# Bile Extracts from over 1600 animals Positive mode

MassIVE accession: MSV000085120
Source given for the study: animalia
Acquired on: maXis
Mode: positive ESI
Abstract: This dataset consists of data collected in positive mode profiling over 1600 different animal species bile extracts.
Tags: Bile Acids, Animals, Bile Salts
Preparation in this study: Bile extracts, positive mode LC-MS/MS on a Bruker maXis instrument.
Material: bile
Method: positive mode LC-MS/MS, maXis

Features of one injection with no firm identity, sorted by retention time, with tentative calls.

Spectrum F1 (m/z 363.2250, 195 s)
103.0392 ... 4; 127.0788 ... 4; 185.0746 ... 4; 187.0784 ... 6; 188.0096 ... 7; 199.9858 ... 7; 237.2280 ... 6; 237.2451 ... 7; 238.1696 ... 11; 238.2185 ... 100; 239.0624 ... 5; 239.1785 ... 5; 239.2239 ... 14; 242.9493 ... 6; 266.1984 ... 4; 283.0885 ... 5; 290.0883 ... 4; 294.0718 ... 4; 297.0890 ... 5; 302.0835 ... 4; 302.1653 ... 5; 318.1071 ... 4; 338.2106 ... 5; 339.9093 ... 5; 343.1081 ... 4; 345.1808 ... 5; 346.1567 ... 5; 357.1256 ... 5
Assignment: Tentative composition C18H32N2NaO4+. This ion alone may not settle the call.
Annotated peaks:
- m/z 103.0392 C4H7O3+
- m/z 238.2185 C15H28NO+ (C3H4NNaO3 lost)

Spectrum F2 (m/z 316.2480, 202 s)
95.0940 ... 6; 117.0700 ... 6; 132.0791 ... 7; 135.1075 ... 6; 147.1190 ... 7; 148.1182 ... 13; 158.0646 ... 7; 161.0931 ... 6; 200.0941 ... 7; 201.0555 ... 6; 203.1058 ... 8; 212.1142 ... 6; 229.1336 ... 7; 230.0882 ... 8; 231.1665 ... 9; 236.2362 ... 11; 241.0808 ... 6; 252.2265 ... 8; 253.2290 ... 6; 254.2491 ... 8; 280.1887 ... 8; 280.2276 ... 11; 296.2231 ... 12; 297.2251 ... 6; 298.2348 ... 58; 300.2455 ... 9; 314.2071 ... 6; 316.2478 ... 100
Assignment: Tentative composition C17H34NO4+.

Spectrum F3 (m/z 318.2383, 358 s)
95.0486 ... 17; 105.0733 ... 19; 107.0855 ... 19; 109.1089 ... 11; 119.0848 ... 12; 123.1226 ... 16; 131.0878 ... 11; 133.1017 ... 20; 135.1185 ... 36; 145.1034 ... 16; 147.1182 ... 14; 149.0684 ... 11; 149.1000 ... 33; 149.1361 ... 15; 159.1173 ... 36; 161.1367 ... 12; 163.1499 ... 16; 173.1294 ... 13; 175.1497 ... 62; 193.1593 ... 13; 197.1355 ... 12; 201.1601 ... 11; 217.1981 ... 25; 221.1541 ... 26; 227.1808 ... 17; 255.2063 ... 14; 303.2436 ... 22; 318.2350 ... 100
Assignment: Small ions: 107.0855 C8H11+. No formula scored well. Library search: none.

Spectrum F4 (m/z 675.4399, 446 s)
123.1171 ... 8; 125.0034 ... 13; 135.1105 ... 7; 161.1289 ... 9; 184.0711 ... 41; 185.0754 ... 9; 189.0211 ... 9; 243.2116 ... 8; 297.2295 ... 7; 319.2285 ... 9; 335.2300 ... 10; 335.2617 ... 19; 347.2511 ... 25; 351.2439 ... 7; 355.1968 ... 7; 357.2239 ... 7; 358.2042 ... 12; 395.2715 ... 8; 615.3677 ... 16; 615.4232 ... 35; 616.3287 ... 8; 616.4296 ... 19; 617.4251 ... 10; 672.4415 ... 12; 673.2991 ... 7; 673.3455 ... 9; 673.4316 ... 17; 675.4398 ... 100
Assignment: Mass differences fit C2H4O2 to 615.4232. Small ions: 123.1171 C9H15+. No formula scored well. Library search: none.

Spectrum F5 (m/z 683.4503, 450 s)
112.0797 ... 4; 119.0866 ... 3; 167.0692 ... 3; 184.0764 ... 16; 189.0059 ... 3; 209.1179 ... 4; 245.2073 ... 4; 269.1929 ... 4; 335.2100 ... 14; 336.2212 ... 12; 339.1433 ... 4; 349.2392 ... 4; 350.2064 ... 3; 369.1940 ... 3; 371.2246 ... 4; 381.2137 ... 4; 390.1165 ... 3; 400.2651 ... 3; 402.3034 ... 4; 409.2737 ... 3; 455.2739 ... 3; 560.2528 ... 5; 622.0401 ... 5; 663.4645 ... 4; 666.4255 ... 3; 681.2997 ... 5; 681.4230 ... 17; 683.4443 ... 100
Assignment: Mass differences fit NH3 to 666.4255. Small ions: 119.0866 C9H11+. No formula scored well. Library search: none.

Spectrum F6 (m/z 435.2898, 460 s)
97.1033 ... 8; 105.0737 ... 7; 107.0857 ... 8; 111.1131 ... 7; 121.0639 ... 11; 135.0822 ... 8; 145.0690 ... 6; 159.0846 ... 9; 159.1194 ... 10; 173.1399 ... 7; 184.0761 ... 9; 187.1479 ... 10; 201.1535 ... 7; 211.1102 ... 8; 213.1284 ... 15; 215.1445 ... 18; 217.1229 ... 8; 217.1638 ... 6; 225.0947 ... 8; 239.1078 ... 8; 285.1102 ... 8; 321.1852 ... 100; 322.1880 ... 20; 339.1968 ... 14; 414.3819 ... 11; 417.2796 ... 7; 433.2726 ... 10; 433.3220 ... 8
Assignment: Small ions: 107.0857 C8H11+. No formula scored well. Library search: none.

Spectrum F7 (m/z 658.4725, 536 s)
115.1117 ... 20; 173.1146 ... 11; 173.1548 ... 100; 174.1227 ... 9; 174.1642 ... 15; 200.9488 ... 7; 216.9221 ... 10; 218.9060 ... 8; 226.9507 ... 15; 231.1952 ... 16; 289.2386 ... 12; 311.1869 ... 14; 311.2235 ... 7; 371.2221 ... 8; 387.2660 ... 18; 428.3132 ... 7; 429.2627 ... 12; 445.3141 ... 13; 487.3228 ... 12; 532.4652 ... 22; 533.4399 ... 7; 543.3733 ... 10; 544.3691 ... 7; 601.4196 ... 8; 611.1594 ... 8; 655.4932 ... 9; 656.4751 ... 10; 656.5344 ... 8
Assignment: Small ions: 174.1227 C7H16N3O2+, 173.1548 C10H21O2+. No formula scored well. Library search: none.

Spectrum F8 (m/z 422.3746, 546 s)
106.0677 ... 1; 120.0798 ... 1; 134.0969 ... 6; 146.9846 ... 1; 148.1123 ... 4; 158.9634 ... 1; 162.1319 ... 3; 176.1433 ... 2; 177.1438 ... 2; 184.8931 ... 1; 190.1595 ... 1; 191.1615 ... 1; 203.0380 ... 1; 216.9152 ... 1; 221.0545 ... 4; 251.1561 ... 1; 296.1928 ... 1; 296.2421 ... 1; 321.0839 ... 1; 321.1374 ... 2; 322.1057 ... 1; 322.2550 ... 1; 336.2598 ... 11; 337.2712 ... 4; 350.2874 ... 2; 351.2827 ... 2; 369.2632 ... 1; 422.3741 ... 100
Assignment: Small ions: 148.1123 C10H14N+, 134.0969 C9H12N+. No formula scored well. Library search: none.
